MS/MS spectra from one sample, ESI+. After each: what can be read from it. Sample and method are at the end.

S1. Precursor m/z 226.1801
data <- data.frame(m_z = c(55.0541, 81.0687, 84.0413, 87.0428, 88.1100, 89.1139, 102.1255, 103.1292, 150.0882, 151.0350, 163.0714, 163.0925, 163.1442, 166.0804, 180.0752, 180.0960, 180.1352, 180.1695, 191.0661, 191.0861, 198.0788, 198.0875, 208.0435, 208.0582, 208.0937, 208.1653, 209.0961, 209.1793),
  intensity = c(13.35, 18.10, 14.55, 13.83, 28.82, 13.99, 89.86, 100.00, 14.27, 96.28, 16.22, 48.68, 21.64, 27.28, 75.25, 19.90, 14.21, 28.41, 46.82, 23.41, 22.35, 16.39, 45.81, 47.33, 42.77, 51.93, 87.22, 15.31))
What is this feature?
By mass alone: 55.0541 C4H7+. Elutes at 0.4 min.

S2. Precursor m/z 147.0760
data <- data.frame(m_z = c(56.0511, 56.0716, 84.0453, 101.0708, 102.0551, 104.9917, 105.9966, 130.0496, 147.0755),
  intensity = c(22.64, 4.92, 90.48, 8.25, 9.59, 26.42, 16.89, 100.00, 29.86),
  ann = c(NA, NA, "C4H6NO+ loss of CH5NO2", "C4H9N2O+ loss of CH2O2", "C4H8NO2+ loss of CH3NO", NA, NA, "C5H8NO3+ loss of NH3", "C5H11N2O3+ (precursor)"))
Identity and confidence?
[M+H]+ of C5H10N2O3, probably Glutamine, NC(=O)CCC(N)C(=O)O. Elutes at 0.4 min.
Candidates for C5H10N2O3 [M+H]+, with the chance of each: 0.86 Glutamine, NC(=O)CCC(N)C(=O)O; 0.03 [(1R)-1,4-diamino-4-oxobutyl] formate, NC(=O)CCC(N)OC=O; 0.11 not listed

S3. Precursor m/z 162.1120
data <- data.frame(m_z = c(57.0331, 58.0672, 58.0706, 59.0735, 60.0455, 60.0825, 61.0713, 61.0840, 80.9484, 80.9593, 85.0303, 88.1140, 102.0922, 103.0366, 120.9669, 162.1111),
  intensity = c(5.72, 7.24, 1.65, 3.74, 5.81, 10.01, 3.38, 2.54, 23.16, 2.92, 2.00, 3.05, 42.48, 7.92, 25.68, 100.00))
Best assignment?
Ion formula C7H16NO3+; adduct and structure open. Elutes at 0.4 min.

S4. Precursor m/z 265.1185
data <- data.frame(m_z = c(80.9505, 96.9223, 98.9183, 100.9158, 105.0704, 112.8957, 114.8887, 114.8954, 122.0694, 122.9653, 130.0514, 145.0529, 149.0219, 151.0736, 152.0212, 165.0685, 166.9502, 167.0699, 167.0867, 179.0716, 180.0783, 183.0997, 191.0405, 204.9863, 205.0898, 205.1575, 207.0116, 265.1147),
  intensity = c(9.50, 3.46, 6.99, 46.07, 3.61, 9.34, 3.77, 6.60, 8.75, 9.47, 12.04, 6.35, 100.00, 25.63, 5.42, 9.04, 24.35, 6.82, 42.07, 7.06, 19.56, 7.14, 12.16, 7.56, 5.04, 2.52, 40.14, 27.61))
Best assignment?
Ion formula C13H17N2O4+; adduct and structure open. This scan alone may not settle the call. Elutes at 0.4 min.

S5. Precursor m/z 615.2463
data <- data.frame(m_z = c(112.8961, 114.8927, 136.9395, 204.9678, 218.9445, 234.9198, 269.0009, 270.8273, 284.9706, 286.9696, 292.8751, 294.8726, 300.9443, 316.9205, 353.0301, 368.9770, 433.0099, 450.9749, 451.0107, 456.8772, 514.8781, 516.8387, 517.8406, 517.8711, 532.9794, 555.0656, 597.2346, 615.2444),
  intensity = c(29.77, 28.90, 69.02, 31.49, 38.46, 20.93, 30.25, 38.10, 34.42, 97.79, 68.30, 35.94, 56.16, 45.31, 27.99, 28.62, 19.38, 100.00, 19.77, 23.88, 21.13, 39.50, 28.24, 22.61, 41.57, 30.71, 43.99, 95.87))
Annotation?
Ion formula probably C33H35N4O8+. This scan alone may not settle the call. Some main peaks are unassigned, so the spectrum may be mixed. Elutes at 0.4 min.

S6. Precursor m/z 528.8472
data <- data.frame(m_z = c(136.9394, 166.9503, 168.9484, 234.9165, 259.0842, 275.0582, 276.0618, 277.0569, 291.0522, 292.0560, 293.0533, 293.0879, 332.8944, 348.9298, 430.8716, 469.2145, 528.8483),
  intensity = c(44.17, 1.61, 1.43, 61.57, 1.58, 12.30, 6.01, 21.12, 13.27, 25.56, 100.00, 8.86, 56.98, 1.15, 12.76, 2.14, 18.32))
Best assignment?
Likely inorganic or metal-containing ion. This scan alone may not settle the call. Elutes at 0.4 min.

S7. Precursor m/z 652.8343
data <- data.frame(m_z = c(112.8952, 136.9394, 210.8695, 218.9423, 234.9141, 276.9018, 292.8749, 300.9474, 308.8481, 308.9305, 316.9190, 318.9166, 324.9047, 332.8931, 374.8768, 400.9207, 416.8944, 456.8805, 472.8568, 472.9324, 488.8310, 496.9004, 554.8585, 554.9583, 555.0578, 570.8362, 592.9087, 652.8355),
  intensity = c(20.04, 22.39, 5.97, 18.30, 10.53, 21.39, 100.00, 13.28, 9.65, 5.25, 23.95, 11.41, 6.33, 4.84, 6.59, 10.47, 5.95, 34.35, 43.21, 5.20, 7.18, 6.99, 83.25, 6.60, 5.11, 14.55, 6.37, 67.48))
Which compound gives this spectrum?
Likely inorganic or metal-containing ion. Elutes at 0.4 min.

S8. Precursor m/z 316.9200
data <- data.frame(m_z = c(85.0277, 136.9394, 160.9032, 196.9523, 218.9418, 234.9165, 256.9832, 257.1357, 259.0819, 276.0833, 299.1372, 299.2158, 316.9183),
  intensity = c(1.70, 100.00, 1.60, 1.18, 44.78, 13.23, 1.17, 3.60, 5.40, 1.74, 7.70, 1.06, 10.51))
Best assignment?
Reads as salt cluster ion (C4H9O8PNaK2+). Elutes at 0.5 min.

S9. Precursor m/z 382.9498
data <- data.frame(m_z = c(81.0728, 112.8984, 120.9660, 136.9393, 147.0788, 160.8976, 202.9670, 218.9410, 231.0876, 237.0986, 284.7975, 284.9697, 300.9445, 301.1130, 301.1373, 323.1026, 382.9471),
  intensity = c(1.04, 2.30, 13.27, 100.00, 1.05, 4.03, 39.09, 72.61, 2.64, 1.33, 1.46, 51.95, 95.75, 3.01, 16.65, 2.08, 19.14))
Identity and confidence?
Likely inorganic or metal-containing ion. Elutes at 0.5 min.

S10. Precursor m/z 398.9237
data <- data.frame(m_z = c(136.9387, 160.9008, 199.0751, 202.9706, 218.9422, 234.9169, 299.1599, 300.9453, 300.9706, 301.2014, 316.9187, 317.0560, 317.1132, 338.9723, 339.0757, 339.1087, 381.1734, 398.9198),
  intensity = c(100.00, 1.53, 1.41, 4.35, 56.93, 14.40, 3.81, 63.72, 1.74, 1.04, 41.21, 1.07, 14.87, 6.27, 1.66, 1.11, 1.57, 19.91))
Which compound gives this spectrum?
Likely inorganic or metal-containing ion. Elutes at 0.5 min.

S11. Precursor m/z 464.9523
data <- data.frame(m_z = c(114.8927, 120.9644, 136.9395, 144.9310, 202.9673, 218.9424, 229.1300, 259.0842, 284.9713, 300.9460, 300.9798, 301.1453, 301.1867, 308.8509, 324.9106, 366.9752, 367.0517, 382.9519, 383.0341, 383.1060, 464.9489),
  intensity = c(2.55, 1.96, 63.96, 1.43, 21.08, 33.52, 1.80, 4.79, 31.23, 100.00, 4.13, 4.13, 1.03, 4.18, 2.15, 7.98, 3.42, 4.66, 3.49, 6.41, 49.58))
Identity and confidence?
Likely inorganic or metal-containing ion. Elutes at 0.5 min.

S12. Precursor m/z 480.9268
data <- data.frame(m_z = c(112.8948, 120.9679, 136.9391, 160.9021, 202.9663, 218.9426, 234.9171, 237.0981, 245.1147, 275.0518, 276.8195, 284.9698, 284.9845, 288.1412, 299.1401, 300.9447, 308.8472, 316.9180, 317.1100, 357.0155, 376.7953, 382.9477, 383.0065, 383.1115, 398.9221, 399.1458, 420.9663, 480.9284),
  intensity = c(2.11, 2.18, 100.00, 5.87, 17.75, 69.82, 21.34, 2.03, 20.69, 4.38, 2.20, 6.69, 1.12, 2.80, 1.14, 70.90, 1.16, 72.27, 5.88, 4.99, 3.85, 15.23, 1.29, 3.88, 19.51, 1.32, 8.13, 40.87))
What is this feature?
Likely inorganic or metal-containing ion. Elutes at 0.5 min.

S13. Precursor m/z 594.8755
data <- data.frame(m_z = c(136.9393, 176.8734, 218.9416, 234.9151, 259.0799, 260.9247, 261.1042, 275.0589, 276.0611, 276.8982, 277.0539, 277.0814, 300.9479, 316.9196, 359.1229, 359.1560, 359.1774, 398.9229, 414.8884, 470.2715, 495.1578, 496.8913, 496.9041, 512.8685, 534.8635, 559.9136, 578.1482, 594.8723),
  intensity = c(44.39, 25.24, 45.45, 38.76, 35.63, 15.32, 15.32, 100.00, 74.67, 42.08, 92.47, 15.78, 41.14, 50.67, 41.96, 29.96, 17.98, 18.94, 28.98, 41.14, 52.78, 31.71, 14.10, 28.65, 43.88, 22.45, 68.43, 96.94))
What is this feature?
Likely inorganic or metal-containing ion. This scan alone may not settle the call. Elutes at 0.5 min.

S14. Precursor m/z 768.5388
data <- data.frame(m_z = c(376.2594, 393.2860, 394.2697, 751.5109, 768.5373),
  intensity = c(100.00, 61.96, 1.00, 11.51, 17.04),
  ann = c("C21H34N3O3+", "C21H37N4O3+", NA, "C42H67N6O6+ loss of NH3", "C42H70N7O6+ (precursor)"))
What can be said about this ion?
[2M+NH4]+ of C21H33N3O3; best candidate, uncertain: CC(C)(C)C(=O)Nc1cc(NC(=O)C(C)(C)C)cc(NC(=O)C(C)(C)C)c1. Class: Benzene and substituted derivatives. Another ion of the same compound would help confirm this. Elutes at 0.6 min.

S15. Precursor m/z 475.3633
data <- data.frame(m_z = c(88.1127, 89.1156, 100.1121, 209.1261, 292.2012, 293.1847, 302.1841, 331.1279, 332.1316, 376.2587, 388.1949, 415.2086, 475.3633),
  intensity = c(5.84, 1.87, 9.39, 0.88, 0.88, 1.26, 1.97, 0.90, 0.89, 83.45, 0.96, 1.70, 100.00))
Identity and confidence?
By mass alone: 100.1121 C6H14N+, 88.1127 C5H14N+. Elutes at 0.7 min.

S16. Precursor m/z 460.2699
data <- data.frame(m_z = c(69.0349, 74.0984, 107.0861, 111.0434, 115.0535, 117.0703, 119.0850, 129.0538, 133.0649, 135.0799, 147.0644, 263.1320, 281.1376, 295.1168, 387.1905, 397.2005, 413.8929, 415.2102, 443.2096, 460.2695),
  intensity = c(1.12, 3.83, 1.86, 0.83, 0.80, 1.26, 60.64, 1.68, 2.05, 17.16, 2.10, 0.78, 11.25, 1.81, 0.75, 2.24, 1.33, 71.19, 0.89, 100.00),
  ann = c(NA, NA, NA, NA, NA, NA, "C9H11+", NA, NA, "C9H11O+", NA, NA, "C15H21O5+", NA, NA, NA, NA, "C24H31O6+ loss of C2H7N", NA, "C26H38NO6+ (precursor)"))
Identity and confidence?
Ion formula probably C26H38NO6+. Elutes at 0.7 min.

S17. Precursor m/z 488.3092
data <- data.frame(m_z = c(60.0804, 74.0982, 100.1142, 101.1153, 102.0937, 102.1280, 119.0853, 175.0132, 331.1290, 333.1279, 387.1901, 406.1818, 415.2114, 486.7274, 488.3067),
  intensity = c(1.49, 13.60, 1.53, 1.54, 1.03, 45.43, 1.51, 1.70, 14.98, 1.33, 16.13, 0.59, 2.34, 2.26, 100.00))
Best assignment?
By mass alone: 102.1280 C6H16N+. Ranked ion formulas (unconfirmed): C23H48NNaO6P+ 0.10. Elutes at 0.7 min.

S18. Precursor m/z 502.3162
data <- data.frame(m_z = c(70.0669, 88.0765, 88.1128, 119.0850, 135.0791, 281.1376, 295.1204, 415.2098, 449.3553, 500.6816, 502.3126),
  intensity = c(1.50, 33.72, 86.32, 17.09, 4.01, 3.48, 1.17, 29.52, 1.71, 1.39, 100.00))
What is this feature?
Ranked ion formulas (unconfirmed): C29H44NO6+ 0.61. If C29H44NO6+: fragments: 415.2098 C24H31O6+, 281.1376 C15H21O5+, 119.0850 C9H11+. Elutes at 0.7 min.

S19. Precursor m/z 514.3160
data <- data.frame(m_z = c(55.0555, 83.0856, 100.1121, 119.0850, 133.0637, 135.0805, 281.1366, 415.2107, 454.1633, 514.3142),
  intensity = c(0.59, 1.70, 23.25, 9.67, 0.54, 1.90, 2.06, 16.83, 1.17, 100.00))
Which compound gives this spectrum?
Ranked ion formulas (unconfirmed): C30H44NO6+ 0.60. If C30H44NO6+: assigned ions: 415.2107 C24H31O6+, 281.1366 C15H21O5+, 135.0805 C9H11O+, 119.0850 C9H11+, 100.1121 C6H14N+, 83.0856 C6H11+. Elutes at 0.7 min.

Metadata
Sample origin: Homo sapiens
Preparation in this study: Serum lipid extraction.
Material: serum
Clinical group: benign multiple sclerosis
Method: LC-QTOF positive mode
Project: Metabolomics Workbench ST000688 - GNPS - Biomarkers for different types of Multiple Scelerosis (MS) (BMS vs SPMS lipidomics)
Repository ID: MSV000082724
